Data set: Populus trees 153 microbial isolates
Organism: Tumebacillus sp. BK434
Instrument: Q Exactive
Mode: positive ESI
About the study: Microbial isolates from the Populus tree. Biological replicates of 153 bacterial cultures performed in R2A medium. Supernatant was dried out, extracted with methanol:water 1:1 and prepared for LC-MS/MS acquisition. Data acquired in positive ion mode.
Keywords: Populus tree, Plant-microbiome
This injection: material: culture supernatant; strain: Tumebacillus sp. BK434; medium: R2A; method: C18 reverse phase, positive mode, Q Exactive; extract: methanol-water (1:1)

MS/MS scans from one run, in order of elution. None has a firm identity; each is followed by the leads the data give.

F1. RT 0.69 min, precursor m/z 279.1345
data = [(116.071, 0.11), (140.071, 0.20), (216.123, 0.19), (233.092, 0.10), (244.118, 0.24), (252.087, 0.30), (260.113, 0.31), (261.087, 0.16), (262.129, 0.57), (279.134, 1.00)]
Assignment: C14H19N2O4+; most likely C14H18N2O4 as [M+H]+. No structure assigned.

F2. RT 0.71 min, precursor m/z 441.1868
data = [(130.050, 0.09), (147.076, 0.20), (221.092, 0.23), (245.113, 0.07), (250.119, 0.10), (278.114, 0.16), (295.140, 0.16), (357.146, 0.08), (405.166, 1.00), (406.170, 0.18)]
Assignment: C20H29N2O9+; most likely C20H28N2O9 as [M+H]+. No structure assigned. A better scan would help confirm this.
Peak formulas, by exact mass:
130.050 = C5H8NO3+
147.076 = C5H11N2O3+
221.092 = C11H13N2O3+
245.113 = C10H17N2O5+
405.166 = C20H25N2O7+

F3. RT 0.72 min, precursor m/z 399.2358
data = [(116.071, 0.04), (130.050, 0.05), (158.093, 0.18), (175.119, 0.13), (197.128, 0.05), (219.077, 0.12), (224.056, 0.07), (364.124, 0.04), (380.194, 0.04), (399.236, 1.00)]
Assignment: Tentatively CC(C)CC(NC(=O)C1CCC(=O)N1)C(=O)NC(CCCN=C(N)N)C(=O)O or a related isomer (C17H30N6O5, [M+H]+).
Possible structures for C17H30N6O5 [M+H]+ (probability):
CC(C)CC(NC(=O)C1CCC(=O)N1)C(=O)NC(CCCN=C(N)N)C(=O)O (14%)
other (86%)
Peak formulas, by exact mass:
116.071 = C5H10NO2+
130.050 = C5H8NO3+
158.093 = C6H12N3O2+
175.119 = C6H15N4O2+
197.128 = C10H17N2O2+
219.077 = C11H11N2O3+
224.056 = C10H10NO5+
399.236 = C17H31N6O5+ precursor

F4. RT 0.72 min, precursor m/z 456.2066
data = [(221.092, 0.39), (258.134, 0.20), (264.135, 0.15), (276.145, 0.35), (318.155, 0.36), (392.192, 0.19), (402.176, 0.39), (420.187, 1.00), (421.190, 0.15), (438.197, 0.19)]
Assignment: C18H34NO12+; most likely C18H33NO12 as [M+H]+. No structure assigned.
Possible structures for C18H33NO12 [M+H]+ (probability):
CC(C)CC(NCC1(O)OCC(O)C(OC2OC(CO)C(O)C(O)C2O)C1O)C(=O)O (8%)
CCC(C)C(C(=O)O)N(CC1(O)OCC(O)C(O)C1O)CC1(O)OCC(O)C(O)C1O (in silico) (4%)
other (88%)
Peak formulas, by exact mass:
258.134 = C12H20NO5+
276.145 = C12H22NO6+
318.155 = C14H24NO7+
392.192 = C17H30NO9+
402.176 = C18H28NO9+
420.187 = C18H30NO10+
438.197 = C18H32NO11+

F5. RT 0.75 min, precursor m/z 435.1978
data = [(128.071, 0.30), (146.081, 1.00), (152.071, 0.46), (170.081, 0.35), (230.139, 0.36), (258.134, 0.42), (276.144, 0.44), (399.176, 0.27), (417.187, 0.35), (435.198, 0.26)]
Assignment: C18H31N2O10+; most likely C18H30N2O10 as [M+H]+. No structure assigned. A better scan would help confirm this.
Peak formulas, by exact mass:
128.071 = C6H10NO2+
146.081 = C6H12NO3+
152.071 = C8H10NO2+
170.081 = C8H12NO3+
230.139 = C11H20NO4+
258.134 = C12H20NO5+
276.144 = C12H22NO6+
399.176 = C18H27N2O8+
417.187 = C18H29N2O9+
435.198 = C18H31N2O10+ precursor

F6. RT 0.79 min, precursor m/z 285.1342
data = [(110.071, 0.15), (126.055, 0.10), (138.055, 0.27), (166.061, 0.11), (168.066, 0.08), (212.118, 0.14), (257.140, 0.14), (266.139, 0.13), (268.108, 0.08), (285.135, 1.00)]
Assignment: Tentatively CYCLO(-HIS-PHE), O=C1NC(Cc2cnc[nH]2)C(=O)NC1Cc1ccccc1 or a related isomer (C15H16N4O2, [M+H]+). Class: Carboxylic acids and derivatives. A better scan would help confirm this.
Possible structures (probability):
CYCLO(-HIS-PHE), O=C1NC(Cc2cnc[nH]2)C(=O)NC1Cc1ccccc1 as [M+H]+ (55%)
Phe-his, NC(Cc1ccccc1)C(=O)NC(Cc1cnc[nH]1)C(=O)O as [M+H-H2O]+ (6%)
other (39%)
Peak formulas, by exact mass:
110.071 = C5H8N3+
126.055 = C6H8NO2+
138.055 = C7H8NO2+
166.061 = C7H8N3O2+
212.118 = C13H14N3+
257.140 = C14H17N4O+
268.108 = C15H14N3O2+
285.135 = C15H17N4O2+ precursor

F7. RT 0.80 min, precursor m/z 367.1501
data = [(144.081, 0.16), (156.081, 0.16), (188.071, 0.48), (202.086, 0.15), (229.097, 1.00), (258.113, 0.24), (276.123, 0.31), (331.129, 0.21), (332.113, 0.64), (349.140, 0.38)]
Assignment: [M+H]+ of C17H22N2O7; probably 1-beta-D-Glucopyranosyl-L-tryptophan, NC(Cc1cn(C2OC(CO)C(O)C(O)C2O)c2ccccc12)C(=O)O or a near isomer.
Possible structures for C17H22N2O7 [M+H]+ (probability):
Tryptophan 2-C-mannoside, NC(Cc1c(C2OC(CO)C(O)C(O)C2O)[nH]c2ccccc12)C(=O)O (30%)
1-beta-D-Glucopyranosyl-L-tryptophan, NC(Cc1cn(C2OC(CO)C(O)C(O)C2O)c2ccccc12)C(=O)O (22%)
O=C(O)C1Cc2c([nH]c3ccccc23)C(C(O)C(O)C(O)C(O)CO)N1 (3%)
other (45%)
Peak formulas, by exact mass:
144.081 = C10H10N+
156.081 = C11H10N+
188.071 = C11H10NO2+
202.086 = C12H12NO2+
229.097 = C13H13N2O2+
258.113 = C15H16NO3+
276.123 = C15H18NO4+
331.129 = C17H19N2O5+
332.113 = C17H18NO6+
349.140 = C17H21N2O6+

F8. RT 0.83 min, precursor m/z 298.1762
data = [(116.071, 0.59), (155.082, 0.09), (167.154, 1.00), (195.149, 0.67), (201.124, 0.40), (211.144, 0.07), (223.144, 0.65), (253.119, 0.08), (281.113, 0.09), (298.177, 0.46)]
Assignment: Best ion formula, uncertain: C14H24N3O4+.
Peak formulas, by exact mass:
116.071 = C5H10NO2+
155.082 = C7H11N2O2+
167.154 = C10H19N2+
195.149 = C11H19N2O+
201.124 = C9H17N2O3+
211.144 = C11H19N2O2+
223.144 = C12H19N2O2+
253.119 = C12H17N2O4+
298.177 = C14H24N3O4+ precursor

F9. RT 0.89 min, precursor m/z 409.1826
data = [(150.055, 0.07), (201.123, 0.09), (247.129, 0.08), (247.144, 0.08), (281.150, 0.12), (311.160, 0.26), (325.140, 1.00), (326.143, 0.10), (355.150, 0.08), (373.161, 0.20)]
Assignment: C16H29N2O10+; most likely C16H28N2O10 as [M+H]+. No structure assigned.
Peak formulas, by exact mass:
150.055 = C8H8NO2+
201.123 = C9H17N2O3+
247.129 = C10H19N2O5+
247.144 = C14H19N2O2+
281.150 = C14H21N2O4+
311.160 = C15H23N2O5+
325.140 = C15H21N2O6+
355.150 = C16H23N2O7+
373.161 = C16H25N2O8+

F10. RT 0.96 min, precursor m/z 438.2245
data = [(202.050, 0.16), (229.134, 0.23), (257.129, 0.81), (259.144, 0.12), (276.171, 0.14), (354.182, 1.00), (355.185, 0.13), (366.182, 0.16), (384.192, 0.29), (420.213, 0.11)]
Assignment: C21H32N3O7+; most likely C21H31N3O7 as [M+H]+. No structure assigned.
Peak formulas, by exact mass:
202.050 = C11H8NO3+
229.134 = C14H17N2O+
257.129 = C15H17N2O2+
259.144 = C15H19N2O2+
276.171 = C15H22N3O2+
354.182 = C20H24N3O3+
366.182 = C21H24N3O3+
384.192 = C21H26N3O4+
420.213 = C21H30N3O6+

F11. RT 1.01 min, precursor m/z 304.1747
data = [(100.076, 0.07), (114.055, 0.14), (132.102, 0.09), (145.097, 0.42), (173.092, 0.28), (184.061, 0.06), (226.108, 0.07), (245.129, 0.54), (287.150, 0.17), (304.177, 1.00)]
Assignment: Best ion formula, uncertain: C14H26NO6+. May be an in-source fragment.

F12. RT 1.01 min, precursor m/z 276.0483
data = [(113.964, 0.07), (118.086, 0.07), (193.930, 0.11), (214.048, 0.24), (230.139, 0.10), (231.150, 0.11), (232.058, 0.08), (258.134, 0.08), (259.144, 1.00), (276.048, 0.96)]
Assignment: Fragments with one fitting formula: 118.086 C5H12NO2+. No confident formula. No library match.

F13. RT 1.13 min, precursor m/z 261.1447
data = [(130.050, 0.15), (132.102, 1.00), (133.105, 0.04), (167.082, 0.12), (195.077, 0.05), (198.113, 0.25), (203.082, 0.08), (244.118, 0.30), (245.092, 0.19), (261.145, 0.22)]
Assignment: [M+H]+ of C11H20N2O5; probably gamma-Glutamylleucine, CC(C)CC(NC(=O)CCC(N)C(=O)O)C(=O)O or a near isomer. Class: Carboxylic acids and derivatives.
Possible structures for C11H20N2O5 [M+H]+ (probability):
gamma-Glutamylleucine, CC(C)CC(NC(=O)CCC(N)C(=O)O)C(=O)O (28%)
gamma-Glu-Ile, CCC(C)C(NC(=O)CCC(N)C(=O)O)C(=O)O (9%)
other (63%)
Peak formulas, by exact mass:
130.050 = C5H8NO3+
132.102 = C6H14NO2+
167.082 = C8H11N2O2+
195.077 = C9H11N2O3+
198.113 = C10H16NO3+
244.118 = C11H18NO5+
261.145 = C11H21N2O5+ precursor

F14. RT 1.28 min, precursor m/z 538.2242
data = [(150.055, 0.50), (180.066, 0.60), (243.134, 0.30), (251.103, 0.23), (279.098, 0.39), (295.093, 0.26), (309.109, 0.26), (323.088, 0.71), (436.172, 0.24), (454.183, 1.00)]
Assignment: No confident formula. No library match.

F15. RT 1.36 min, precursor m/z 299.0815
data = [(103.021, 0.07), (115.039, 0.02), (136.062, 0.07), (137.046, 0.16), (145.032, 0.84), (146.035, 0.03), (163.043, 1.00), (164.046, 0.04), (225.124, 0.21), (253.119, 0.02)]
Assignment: Tentatively 5'-Methylthioinosine, CSCC1OC(n2cnc3c(=O)[nH]cnc32)C(O)C1O or a related isomer (C11H14N4O4S, [M+H]+).
Possible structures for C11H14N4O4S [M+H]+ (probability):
5'-Methylthioinosine, CSCC1OC(n2cnc3c(=O)[nH]cnc32)C(O)C1O (26%)
CSC1OC(Cn2cnc3c(=O)[nH]cnc32)C(O)C1O (4%)
CSC1C(O)C(CO)OC1n1cnc2c(=O)[nH]cnc21 (3%)
other (67%)
Peak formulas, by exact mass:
103.021 = C4H7OS+
137.046 = C5H5N4O+
145.032 = C6H9O2S+
163.043 = C6H11O3S+

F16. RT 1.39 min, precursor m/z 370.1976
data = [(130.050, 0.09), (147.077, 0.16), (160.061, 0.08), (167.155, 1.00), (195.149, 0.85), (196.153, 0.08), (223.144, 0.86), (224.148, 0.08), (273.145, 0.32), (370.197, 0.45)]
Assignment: C17H28N3O6+; most likely C17H27N3O6 as [M+H]+. No structure assigned.
Peak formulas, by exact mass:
130.050 = C5H8NO3+
147.077 = C5H11N2O3+
160.061 = C6H10NO4+
167.155 = C10H19N2+
195.149 = C11H19N2O+
223.144 = C12H19N2O2+
273.145 = C12H21N2O5+
370.197 = C17H28N3O6+ precursor

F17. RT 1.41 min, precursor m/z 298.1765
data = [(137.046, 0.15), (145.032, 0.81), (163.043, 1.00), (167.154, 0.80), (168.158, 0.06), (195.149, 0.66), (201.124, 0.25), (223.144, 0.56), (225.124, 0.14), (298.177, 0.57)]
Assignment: Best ion formula, uncertain: C14H24N3O4+.
Peak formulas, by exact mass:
167.154 = C10H19N2+
195.149 = C11H19N2O+
201.124 = C9H17N2O3+
223.144 = C12H19N2O2+
225.124 = C11H17N2O3+
298.177 = C14H24N3O4+ precursor

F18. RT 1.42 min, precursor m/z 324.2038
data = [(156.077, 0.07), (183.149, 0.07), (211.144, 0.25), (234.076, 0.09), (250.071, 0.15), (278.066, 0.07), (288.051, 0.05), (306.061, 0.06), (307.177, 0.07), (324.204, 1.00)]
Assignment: Mass differences fit NH3 to 307.177. Fragments with one fitting formula: 156.077 C6H10N3O2+. No confident formula. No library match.

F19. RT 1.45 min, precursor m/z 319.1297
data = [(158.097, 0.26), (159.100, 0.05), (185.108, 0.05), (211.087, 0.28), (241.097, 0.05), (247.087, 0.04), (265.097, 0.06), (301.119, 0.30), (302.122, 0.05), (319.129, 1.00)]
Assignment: Best ion formula, uncertain: C16H19N2O5+.
Peak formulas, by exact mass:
158.097 = C11H12N+
185.108 = C12H13N2+
211.087 = C13H11N2O+
241.097 = C14H13N2O2+
247.087 = C16H11N2O+
265.097 = C16H13N2O2+
301.119 = C16H17N2O4+
319.129 = C16H19N2O5+ precursor

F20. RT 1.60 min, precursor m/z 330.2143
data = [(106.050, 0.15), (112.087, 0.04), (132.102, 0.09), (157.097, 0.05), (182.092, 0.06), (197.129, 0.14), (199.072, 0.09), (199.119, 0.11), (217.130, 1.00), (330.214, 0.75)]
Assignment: Best ion formula, uncertain: C14H28N5O4+.
Peak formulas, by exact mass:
106.050 = C3H8NO3+
112.087 = C5H10N3+
132.102 = C6H14NO2+
157.097 = C7H13N2O2+
182.092 = C8H12N3O2+
197.129 = C10H17N2O2+
199.072 = C8H11N2O4+
199.119 = C8H15N4O2+
217.130 = C8H17N4O3+
330.214 = C14H28N5O4+ precursor

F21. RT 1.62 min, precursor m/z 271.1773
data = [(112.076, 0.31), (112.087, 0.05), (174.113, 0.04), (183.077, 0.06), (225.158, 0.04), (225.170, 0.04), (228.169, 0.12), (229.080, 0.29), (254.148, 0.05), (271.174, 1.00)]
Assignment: Fragments with one fitting formula: 174.113 C8H16NO3+, 112.087 C5H10N3+, 112.076 C6H10NO+. No confident formula. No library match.

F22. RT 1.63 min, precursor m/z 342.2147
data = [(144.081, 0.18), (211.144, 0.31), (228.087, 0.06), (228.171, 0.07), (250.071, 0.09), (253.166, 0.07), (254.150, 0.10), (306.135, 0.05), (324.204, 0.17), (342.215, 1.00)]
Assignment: Best ion formula, uncertain: C15H28N5O4+. A better scan would help confirm this.
Peak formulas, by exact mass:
144.081 = C10H10N+
211.144 = C11H19N2O2+
228.171 = C11H22N3O2+
253.166 = C12H21N4O2+
254.150 = C12H20N3O3+
324.204 = C15H26N5O3+
342.215 = C15H28N5O4+ precursor

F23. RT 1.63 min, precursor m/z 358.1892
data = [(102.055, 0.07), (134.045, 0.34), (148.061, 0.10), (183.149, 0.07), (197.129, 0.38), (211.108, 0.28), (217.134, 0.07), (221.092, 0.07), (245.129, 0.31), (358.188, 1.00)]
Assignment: Best ion formula, uncertain: C18H24N5O3+.
Peak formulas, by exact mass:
102.055 = C4H8NO2+
183.149 = C10H19N2O+
197.129 = C10H17N2O2+
211.108 = C10H15N2O3+
217.134 = C13H17N2O+
221.092 = C11H13N2O3+
245.129 = C14H17N2O2+
358.188 = C18H24N5O3+ precursor

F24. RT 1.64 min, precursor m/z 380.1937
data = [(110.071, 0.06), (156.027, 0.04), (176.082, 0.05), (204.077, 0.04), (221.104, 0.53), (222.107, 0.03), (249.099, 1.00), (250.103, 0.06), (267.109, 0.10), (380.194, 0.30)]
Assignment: C17H26N5O5+; most likely C17H25N5O5 as [M+H]+. No structure assigned. Class: Polypeptides.
Peak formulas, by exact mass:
110.071 = C5H8N3+
176.082 = C9H10N3O+
221.104 = C10H13N4O2+
249.099 = C11H13N4O3+
267.109 = C11H15N4O4+
380.194 = C17H26N5O5+ precursor

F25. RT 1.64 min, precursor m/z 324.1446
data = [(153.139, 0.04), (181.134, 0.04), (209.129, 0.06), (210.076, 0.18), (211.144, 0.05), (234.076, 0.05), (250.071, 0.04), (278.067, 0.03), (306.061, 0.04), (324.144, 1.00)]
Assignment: Best ion formula, uncertain: C16H22NO6+. The call may need more than this one scan.
Peak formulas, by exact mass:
210.076 = C10H12NO4+
234.076 = C12H12NO4+
250.071 = C12H12NO5+
324.144 = C16H22NO6+ precursor

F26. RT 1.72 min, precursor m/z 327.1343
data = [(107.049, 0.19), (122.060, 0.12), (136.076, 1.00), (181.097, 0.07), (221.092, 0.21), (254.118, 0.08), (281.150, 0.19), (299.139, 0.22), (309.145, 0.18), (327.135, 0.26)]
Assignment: Tentatively O=C1NC(Cc2ccc(O)cc2)C(=O)NC1Cc1ccc(O)cc1 or a related isomer (C18H18N2O4, [M+H]+).
Possible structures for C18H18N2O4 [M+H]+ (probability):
O=C1NC(Cc2ccc(O)cc2)C(=O)NC1Cc1ccc(O)cc1 (65%)
other (35%)
Peak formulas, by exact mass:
107.049 = C7H7O+
122.060 = C7H8NO+
136.076 = C8H10NO+
181.097 = C9H13N2O2+
221.092 = C11H13N2O3+
254.118 = C16H16NO2+
299.139 = C17H19N2O3+
327.135 = C18H19N2O4+ precursor

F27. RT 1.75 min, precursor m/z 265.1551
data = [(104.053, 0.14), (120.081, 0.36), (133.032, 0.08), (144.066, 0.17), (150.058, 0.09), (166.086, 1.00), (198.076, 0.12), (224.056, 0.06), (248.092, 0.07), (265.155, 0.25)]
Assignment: C14H21N2O3+; most likely C14H20N2O3 as [M+H]+. No structure assigned. Class: Carboxylic acids and derivatives.
Possible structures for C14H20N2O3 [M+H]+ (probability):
2-(5-aminopentanoylamino)-3-phenylpropanoic acid, NCCCCC(=O)NC(Cc1ccccc1)C(=O)O (13%)
other (87%)
Peak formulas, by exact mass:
120.081 = C8H10N+
144.066 = C6H10NO3+
166.086 = C9H12NO2+
265.155 = C14H21N2O3+ precursor

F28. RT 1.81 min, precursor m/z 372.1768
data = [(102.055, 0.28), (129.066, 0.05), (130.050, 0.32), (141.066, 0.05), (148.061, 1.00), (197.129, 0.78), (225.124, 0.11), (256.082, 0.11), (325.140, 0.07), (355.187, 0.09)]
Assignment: C16H26N3O7+; most likely C16H25N3O7 as [M+H]+. No structure assigned. Class: Polypeptides.
Possible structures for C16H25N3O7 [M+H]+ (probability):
CC(C)CC(NC(=O)C1CCC(=O)N1)C(=O)NC(CCC(=O)O)C(=O)O (in silico) (11%)
CCC(C)C(NC(=O)C1CCC(=O)N1)C(=O)NC(CCC(=O)O)C(=O)O (in silico) (3%)
other (86%)
Peak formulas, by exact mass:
102.055 = C4H8NO2+
129.066 = C5H9N2O2+
130.050 = C5H8NO3+
141.066 = C6H9N2O2+
148.061 = C5H10NO4+
197.129 = C10H17N2O2+
225.124 = C11H17N2O3+
256.082 = C11H14NO6+
325.140 = C15H21N2O6+

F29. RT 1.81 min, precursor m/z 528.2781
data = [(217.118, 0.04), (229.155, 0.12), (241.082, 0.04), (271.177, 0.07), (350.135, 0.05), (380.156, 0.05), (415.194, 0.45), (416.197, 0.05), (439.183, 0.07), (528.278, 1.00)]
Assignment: C22H38N7O8+; most likely C22H37N7O8 as [M+H]+. No structure assigned.
Peak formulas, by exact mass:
217.118 = C9H17N2O4+
229.155 = C11H21N2O3+
241.082 = C10H13N2O5+
271.177 = C12H23N4O3+
350.135 = C16H20N3O6+
380.156 = C16H22N5O6+
415.194 = C16H27N6O7+
439.183 = C19H27N4O8+
528.278 = C22H38N7O8+ precursor

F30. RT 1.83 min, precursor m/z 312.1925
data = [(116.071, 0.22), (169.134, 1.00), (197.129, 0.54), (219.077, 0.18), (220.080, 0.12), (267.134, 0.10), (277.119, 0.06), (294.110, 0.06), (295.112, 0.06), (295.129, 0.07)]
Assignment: Tentatively Pro-Val-Pro, CC(C)C(NC(=O)C1CCCN1)C(=O)N1CCCC1C(=O)O or a related isomer (C15H25N3O4, [M+H]+). Class: Carboxylic acids and derivatives.
Possible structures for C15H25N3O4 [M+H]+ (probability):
Pro-Val-Pro, CC(C)C(NC(=O)C1CCCN1)C(=O)N1CCCC1C(=O)O (28%)
Val-pro-pro, CC(C)C(N)C(=O)N1CCCC1C(=O)N1CCCC1C(=O)O (11%)
other (61%)
Peak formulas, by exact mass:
116.071 = C5H10NO2+
169.134 = C9H17N2O+
197.129 = C10H17N2O2+
267.134 = C13H19N2O4+

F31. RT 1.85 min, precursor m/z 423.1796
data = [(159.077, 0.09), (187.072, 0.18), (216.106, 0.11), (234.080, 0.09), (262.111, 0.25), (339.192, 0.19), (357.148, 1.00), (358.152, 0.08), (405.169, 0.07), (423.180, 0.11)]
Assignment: Best ion formula, uncertain: C17H31N2O8S+. This ion alone may not settle the call.
Peak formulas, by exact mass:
159.077 = C6H11N2O3+
187.072 = C7H11N2O4+
216.106 = C10H18NO2S+
234.080 = C9H16NO4S+
262.111 = C11H20NO4S+
339.192 = C17H27N2O5+
357.148 = C16H25N2O5S+
405.169 = C17H29N2O7S+
423.180 = C17H31N2O8S+ precursor

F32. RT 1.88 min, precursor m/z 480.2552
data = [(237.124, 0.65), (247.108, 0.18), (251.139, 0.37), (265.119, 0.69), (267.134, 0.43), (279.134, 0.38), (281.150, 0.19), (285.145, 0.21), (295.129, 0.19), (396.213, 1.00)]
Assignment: No confident formula. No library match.

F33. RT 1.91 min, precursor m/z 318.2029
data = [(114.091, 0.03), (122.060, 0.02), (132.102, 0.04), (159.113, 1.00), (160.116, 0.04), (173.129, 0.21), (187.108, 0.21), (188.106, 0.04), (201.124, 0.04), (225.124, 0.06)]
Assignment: C14H28N3O5+; most likely C14H27N3O5 as [M+H]+. No structure assigned. Class: Carboxylic acids and derivatives.
Possible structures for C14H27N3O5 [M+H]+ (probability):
Ser-Val-Leu, CC(C)CC(NC(=O)C(NC(=O)C(N)CO)C(C)C)C(=O)O (25%)
Ser-Val-Ile, CCC(C)C(NC(=O)C(NC(=O)C(N)CO)C(C)C)C(=O)O (12%)
other (63%)
Peak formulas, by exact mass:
132.102 = C6H14NO2+
159.113 = C7H15N2O2+
173.129 = C8H17N2O2+
187.108 = C8H15N2O3+
225.124 = C11H17N2O3+

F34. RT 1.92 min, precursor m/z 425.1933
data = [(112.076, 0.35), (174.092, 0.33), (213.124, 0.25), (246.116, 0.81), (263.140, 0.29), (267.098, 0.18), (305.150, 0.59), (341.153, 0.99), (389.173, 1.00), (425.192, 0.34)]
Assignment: C20H29N2O8+; most likely C20H28N2O8 as [M+H]+. No structure assigned. A better scan would help confirm this.
Possible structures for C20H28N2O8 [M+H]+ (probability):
O=C(O)C(Cc1ccccc1)NC(=O)C1CCCN1CC(=O)C(O)C(O)C(O)CO (in silico) (5%)
O=C(O)C(Cc1ccccc1)NC(=O)C1CCCN1CC1(O)OC(CO)C(O)C1O (in silico) (5%)
other (90%)
Peak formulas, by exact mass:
112.076 = C6H10NO+
174.092 = C11H12NO+
213.124 = C10H17N2O3+
246.116 = C17H14N2+•
263.140 = C14H19N2O3+
267.098 = C12H15N2O5+
305.150 = C16H21N2O4+
425.192 = C20H29N2O8+ precursor
